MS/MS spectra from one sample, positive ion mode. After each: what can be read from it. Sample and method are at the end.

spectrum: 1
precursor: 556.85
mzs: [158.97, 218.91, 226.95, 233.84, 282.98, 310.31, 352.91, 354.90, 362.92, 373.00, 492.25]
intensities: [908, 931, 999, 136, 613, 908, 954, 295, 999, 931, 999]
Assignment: Reads as inorganic or metal-containing ion. RT = 570 s

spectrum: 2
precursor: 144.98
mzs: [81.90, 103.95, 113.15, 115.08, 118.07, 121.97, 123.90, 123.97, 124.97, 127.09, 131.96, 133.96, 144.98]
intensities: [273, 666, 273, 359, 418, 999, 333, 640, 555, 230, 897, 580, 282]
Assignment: Reads as inorganic or metal-containing ion. RT = 458 s

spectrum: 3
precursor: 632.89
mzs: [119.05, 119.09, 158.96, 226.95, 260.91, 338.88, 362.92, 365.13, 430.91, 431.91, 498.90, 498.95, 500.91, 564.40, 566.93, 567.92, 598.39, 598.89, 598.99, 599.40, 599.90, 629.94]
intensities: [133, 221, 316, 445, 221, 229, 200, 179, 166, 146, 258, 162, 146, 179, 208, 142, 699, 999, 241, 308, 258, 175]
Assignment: Reads as inorganic or metal-containing ion. RT = 520 s

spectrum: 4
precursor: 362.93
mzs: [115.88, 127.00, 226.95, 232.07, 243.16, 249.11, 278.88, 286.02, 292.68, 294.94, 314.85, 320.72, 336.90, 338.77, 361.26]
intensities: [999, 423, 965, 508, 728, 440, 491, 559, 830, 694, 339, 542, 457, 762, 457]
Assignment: Reads as inorganic or metal-containing ion. RT = 440 s

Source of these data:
Organism: Homo sapiens
Mass spectrometer: maXis
Study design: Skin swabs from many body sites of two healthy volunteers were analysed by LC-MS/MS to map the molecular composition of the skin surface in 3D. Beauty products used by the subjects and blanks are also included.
Material: skin swab
Project: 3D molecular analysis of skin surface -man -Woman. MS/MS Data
